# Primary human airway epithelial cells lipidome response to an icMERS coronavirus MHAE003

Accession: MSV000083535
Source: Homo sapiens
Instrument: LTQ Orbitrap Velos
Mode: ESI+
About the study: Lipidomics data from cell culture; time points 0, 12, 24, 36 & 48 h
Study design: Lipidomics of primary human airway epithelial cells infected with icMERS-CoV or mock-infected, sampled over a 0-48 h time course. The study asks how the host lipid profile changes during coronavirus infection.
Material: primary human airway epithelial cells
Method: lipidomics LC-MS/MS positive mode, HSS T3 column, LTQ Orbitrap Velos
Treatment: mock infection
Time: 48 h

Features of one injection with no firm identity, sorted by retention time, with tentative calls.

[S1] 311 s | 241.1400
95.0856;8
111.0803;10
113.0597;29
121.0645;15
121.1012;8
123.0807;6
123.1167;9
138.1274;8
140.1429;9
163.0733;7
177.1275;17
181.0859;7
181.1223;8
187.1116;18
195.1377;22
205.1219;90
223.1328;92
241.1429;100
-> Assigned ions: 223.1328 C13H19O3+, 205.1219 C13H17O2+, 113.0597 C6H9O2+. Likely formula C13H20O4 ([M+H]+, ion C13H21O4+).

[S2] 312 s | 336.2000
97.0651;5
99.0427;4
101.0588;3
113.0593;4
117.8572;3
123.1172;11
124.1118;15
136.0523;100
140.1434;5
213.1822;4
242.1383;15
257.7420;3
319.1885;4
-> Best ion formula, uncertain: C15H30NO7+. This spectrum alone may not be enough to confirm it.

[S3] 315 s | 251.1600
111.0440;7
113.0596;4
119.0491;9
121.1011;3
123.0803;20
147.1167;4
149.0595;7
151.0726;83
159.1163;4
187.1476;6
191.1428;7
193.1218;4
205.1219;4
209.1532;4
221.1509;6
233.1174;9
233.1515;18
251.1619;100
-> Best ion formula, uncertain: C10H23N2O5+. This spectrum alone may not be enough to confirm it.

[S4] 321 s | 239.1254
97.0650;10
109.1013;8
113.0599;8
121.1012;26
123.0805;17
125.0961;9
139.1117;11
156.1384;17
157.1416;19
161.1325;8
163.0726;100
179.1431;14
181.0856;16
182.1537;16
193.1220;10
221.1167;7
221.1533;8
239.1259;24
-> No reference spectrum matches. No formula scored well. By mass alone: 109.1013 C8H13+.

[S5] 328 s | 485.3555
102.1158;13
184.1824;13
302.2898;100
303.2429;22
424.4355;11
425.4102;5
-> Composition C26H49N2O6+; not identified further. A better scan would help confirm this.

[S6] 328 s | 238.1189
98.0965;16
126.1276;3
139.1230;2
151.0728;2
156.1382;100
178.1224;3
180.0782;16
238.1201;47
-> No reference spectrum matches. Candidate ion formulas, none certain: C9H21NO4P+, score 0.17. By mass alone: 98.0965 C6H12N+.

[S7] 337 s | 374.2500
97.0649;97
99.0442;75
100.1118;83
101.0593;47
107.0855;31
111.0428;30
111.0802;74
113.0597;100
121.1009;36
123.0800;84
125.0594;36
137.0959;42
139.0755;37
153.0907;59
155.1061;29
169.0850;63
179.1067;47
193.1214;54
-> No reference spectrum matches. Candidate ion formulas, none certain: C19H36NO6+, score 0.37. By mass alone: 121.1009 C9H13+, 107.0855 C8H11+, 100.1118 C6H14N+.

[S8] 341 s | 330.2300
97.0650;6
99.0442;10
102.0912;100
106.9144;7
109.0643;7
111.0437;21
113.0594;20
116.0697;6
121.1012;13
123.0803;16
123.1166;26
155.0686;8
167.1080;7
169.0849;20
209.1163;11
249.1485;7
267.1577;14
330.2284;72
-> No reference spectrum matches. Candidate ion formulas, none certain: C16H33N3O2P+, score 0.13. By mass alone: 123.1166 C9H15+, 121.1012 C9H13+, 116.0697 C5H10NO2+.

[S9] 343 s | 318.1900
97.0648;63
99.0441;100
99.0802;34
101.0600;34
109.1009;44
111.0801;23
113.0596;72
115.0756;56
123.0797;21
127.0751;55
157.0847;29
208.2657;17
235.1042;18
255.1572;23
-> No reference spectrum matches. Candidate ion formulas, none certain: C15H28NO6+, score 0.79. If right, neutral C15H27NO6, [M+H]+. If C15H28NO6+: fragment formulas: 115.0756 C6H11O2+, 113.0596 C6H9O2+, 99.0441 C5H7O2+, 97.0648 C6H9O+.

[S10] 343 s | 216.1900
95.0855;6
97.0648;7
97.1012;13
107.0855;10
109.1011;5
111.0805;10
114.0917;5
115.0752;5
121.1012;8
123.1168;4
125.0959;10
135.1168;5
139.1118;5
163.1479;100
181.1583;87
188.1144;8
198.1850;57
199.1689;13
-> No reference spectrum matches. No formula scored well.

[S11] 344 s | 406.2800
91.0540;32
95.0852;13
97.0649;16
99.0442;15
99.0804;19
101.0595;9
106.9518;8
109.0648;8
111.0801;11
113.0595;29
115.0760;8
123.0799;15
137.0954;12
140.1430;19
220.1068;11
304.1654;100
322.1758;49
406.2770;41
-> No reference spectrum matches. No formula scored well. By mass alone: 140.1430 C9H18N+, 95.0852 C7H11+, 91.0540 C7H7+. Often a marker: 91.0540 (benzyl or tropylium); isomers are possible.

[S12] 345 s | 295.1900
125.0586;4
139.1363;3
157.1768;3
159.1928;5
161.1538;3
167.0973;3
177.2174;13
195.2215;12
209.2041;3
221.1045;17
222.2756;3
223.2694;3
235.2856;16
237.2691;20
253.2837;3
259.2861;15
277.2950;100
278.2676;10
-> Composition C17H27O4+; not identified further. A better scan would help confirm this. Much of the strong signal is not assigned to this ion.

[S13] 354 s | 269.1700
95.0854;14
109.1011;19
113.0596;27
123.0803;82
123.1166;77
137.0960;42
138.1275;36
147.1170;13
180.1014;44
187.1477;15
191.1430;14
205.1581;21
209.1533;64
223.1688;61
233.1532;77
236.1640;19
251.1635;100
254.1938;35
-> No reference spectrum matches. No formula scored well. By mass alone: 138.1275 C9H16N+, 123.1166 C9H15+, 109.1011 C8H13+.

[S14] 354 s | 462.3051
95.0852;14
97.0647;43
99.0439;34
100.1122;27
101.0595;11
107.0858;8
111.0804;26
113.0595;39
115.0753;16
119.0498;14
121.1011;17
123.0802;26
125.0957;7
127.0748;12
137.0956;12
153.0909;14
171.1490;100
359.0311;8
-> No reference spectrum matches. No formula scored well. By mass alone: 121.1011 C9H13+, 100.1122 C6H14N+, 95.0852 C7H11+.

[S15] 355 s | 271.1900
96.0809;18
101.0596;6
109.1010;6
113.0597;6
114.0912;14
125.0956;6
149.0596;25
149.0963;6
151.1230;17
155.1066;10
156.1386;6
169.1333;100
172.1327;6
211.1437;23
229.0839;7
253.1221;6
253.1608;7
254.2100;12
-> Best ion formula, uncertain: C15H27O4+. A better scan would help confirm this.

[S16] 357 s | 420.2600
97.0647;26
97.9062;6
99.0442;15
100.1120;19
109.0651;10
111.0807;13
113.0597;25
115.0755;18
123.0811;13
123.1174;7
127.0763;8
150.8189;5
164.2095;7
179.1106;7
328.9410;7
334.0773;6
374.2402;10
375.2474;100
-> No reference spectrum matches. No formula scored well. By mass alone: 127.0763 C7H11O2+, 123.0811 C8H11O+, 100.1120 C6H14N+.

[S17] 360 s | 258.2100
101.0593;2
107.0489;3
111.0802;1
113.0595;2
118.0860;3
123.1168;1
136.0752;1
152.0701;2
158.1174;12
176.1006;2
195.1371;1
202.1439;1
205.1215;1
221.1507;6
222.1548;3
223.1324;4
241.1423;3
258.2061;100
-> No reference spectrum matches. No formula scored well.

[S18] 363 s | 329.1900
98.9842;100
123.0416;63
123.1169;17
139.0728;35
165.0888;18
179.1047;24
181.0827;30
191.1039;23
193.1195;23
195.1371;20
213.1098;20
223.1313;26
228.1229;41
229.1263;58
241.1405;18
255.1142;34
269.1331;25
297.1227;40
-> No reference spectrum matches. No formula scored well. By mass alone: 123.1169 C9H15+.

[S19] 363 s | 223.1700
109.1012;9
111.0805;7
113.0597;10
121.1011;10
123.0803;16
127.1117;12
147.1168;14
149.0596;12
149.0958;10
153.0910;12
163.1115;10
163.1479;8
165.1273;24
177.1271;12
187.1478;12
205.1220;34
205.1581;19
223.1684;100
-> Main product ions: 205.1581 C14H21O+, 177.1271 C12H17O+, 165.1273 C11H17O+, 153.0910 C9H13O2+, 147.1168 C11H15+, 123.0803 C8H11O+. Likely formula C14H22O2 ([M+H]+, ion C14H23O2+).

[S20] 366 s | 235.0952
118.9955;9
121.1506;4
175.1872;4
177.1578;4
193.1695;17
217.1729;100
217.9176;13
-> Composition C13H15O4+; not identified further. A better scan would help confirm this. Much of the strong signal is not assigned to this ion.

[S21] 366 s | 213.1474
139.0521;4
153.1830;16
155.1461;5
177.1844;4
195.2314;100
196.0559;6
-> Composition C12H21O3+; not identified further. A better scan would help confirm this. Much of the strong signal is not assigned to this ion.

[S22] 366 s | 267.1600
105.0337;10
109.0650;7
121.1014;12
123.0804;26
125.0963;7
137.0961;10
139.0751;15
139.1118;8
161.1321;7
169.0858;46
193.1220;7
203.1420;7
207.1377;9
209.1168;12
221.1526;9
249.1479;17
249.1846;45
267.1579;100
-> Fragment formulas: 249.1479 C15H21O3+, 169.0858 C9H13O3+, 123.0804 C8H11O+. Likely formula C15H22O4 ([M+H]+, ion C15H23O4+).

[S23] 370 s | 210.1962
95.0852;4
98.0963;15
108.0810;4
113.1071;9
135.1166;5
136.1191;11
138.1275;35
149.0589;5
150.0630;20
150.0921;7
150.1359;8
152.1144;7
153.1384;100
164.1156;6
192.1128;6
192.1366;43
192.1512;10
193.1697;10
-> Main product ions: 193.1697 C12H21N2+, 153.1384 C9H17N2+, 138.1275 C9H16N+, 135.1166 C10H15+, 113.1071 C6H13N2+, 98.0963 C6H12N+. Best ion formula, uncertain: C12H24N3+.

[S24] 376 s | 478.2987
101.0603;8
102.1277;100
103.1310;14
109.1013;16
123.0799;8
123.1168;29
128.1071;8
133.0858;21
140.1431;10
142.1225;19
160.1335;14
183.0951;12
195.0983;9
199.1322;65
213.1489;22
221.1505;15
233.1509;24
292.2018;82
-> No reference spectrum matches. No formula scored well. By mass alone: 123.1168 C9H15+, 109.1013 C8H13+, 102.1277 C6H16N+.

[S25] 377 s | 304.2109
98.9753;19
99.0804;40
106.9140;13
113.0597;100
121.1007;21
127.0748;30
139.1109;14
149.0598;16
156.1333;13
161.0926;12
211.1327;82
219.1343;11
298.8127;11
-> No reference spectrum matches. Candidate ion formulas, none certain: C15H30NO5+, score 0.58. If C15H30NO5+: assigned ions: 211.1327 C12H19O3+, 113.0597 C6H9O2+.
